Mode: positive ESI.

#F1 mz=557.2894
144.107 140
148.009 999
150.006 43 C3H4NO6+
192.106 95 C8H18NO2S+
288.197 192
305.190 61
372.218 43
373.202 269
374.206 74
396.184 161 C18H31NNaO5S+ loss of C7H15NO3
428.211 134
429.214 45
432.278 66
457.332 145 C24H45N2O6+ loss of CHNaO2S
458.337 41
498.214 376 C22H37NNaO8S+ loss of C3H9N
499.218 88
500.218 51
536.237 83
554.247 596
555.247 331
557.289 893 C25H46N2NaO8S+ (precursor)
Interpretation: Tentative composition C25H46N2NaO8S+. This ion alone may not settle the call. Confidence 0.71. RT 4.6 min.

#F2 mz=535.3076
85.034 29
121.107 41
126.027 131
137.102 24
142.943 49
144.106 53
147.121 34 C8H19S+
148.009 25
213.169 34 C13H25S+
249.190 116 C13H29O2S+
351.223 30 C17H35O5S+ loss of C8H12N2O3
374.206 26
409.309 73
410.294 334
411.299 98
413.270 24
463.290 281 C22H43N2O6S+ loss of C3H4O2
464.293 55
533.220 26
533.298 31
533.345 77
535.309 999 C25H47N2O8S+ (precursor)
Interpretation: Tentative composition C25H47N2O8S+. Confidence 0.64. RT 4.7 min.
Chance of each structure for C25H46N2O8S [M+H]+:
- C[N+](C)(C)CC(CC(=O)[O-])OC(=O)CCCCCCCC=CCCCCCC(=O)NCCS(=O)(=O)O (in silico) (22%)
- none of these (78%)

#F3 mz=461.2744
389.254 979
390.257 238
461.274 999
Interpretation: C21H42NaO9+; most likely C21H42O9 as [M+Na]+. No structure assigned. Confidence 0.78. RT 4.8 min.
Chance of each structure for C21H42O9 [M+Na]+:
- CC(O)COC(C)COC(C)COC(C)COC(C)COC(C)COCCC(=O)O (24%)
- CC(O)COC(C)COC(C)COC(C)COC(C)COC(C)COC(C)C(=O)O (in silico) (11%)
- none of these (65%)

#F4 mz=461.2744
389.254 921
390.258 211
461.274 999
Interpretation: C21H42NaO9+; most likely C21H42O9 as [M+Na]+. No structure assigned. Confidence 0.78. RT 4.8 min.
Chance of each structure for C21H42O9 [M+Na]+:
- CC(O)COC(C)COC(C)COC(C)COC(C)COC(C)COCCC(=O)O (24%)
- CC(O)COC(C)COC(C)COC(C)COC(C)COC(C)COC(C)C(=O)O (in silico) (11%)
- none of these (65%)

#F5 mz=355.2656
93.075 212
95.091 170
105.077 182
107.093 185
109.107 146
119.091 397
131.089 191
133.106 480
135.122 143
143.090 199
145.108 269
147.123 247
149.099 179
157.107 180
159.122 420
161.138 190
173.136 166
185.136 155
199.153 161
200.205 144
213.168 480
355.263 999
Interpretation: The ion is C24H35O2+. A better scan would help confirm this. Much of the strong signal is not assigned to this ion. RT 4.8 min.

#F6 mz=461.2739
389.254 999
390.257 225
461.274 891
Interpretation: C21H42NaO9+; most likely C21H42O9 as [M+Na]+. No structure assigned. Confidence 0.78. RT 4.8 min.
Chance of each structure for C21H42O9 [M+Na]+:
- CC(O)COC(C)COC(C)COC(C)COC(C)COC(C)COCCC(=O)O (24%)
- CC(O)COC(C)COC(C)COC(C)COC(C)COC(C)COC(C)C(=O)O (in silico) (11%)
- none of these (65%)

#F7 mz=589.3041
299.143 271
343.169 109
344.175 49
346.194 46 C22H24N3O+
348.210 117 C22H26N3O+
392.199 54 C23H26N3O3+ loss of C10H15NO3
406.215 121 C24H28N3O3+ loss of C9H13NO3
421.240 94
422.246 48
447.215 46 C28H31O5+ loss of C5H10N4O
464.220 609 C26H30N3O5+ loss of C7H11NO
465.227 529 C28H33O6+ loss of C5H8N4
466.235 999 C26H32N3O5+ loss of C7H9NO
467.238 244
589.305 183 C33H41N4O6+ (precursor)
Interpretation: C33H41N4O6+; most likely C33H40N4O6 as [M+H]+. No structure assigned. Class: Tetrapyrroles and derivatives. Confidence 0.86. RT 4.9 min.
Chance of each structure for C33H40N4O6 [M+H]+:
- CC=C1C(=CC2=NC(=Cc3[nH]c(CC4NC(=O)C(CC)=C4C)c(C)c3CCC(=O)O)C(CCC(=O)O)=C2C)NC(=O)C1C (in silico) (13%)
- none of these (87%)

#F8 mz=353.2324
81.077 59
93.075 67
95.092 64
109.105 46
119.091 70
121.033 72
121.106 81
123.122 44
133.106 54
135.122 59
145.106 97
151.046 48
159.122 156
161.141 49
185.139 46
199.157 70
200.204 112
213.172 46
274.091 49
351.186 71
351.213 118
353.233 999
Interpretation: Tentative composition C20H33O5+. A better scan would help confirm this. RT 4.9 min.

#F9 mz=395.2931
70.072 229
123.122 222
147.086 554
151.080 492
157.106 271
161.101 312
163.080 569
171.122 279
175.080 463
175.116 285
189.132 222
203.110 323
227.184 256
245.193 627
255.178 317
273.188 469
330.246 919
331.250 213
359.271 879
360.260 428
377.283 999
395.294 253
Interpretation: The ion is C22H39N2O4+. A better scan would help confirm this. Much of the strong signal is not assigned to this ion. RT 5.0 min.

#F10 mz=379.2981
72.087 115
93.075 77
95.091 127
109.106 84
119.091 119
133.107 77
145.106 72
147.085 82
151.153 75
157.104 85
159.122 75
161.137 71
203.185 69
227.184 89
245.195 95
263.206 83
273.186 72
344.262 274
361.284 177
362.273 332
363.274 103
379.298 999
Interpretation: Tentative composition C22H39N2O3+. RT 5.0 min.

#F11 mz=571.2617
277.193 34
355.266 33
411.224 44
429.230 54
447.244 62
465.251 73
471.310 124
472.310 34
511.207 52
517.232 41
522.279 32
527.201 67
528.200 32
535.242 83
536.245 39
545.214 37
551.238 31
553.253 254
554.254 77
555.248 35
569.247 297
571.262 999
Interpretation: Losses from the precursor: H2O to 553.253, 2 H2O to 535.242, 3 H2O to 517.232. RT 5.0 min.

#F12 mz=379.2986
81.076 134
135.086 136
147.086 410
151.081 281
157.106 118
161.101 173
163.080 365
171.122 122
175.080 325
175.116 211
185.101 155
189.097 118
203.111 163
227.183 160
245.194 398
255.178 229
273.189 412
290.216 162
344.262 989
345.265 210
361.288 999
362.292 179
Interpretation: Tentative composition C22H39N2O3+. A better scan would help confirm this. Much of the strong signal is not assigned to this ion. RT 5.0 min.

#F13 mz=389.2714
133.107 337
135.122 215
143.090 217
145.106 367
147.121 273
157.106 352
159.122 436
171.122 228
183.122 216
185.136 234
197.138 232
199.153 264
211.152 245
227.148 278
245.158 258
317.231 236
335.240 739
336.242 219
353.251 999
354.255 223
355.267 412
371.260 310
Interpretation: [M+H-H2O]+ of C24H38O5; a weak lead is CC(CCC(=O)O)C1CCC2C3C(=O)C(O)C4CC(O)CCC4(C)C3CCC12C or something close to it. Much of the strong signal is not assigned to this ion. RT 5.1 min.

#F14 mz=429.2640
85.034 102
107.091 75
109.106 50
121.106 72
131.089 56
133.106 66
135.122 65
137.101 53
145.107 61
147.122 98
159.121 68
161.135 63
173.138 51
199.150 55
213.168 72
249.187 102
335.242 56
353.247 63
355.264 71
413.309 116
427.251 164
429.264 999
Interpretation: Tentative composition C24H38NaO5+. RT 5.1 min.

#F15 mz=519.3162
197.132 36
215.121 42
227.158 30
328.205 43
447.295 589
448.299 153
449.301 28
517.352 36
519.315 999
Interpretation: Tentative composition C24H48NaO10+. This ion alone may not settle the call. Confidence 0.73. RT 5.1 min.

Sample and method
Source: Mus musculus
Acquired on: impact
Study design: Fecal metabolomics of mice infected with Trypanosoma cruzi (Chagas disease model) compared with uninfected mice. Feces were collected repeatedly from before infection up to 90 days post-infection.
Sample: latitude and longitude as deposited: 32.84 N, 117.26 W; treatment: Trypanosoma cruzi infection (CL+Luc); time: day 17 post-infection; method: LC-MS C18 positive ESI, maXis Impact; material: feces; infection phase: post; health: Chagas disease (infected); extract: 50% methanol
Repository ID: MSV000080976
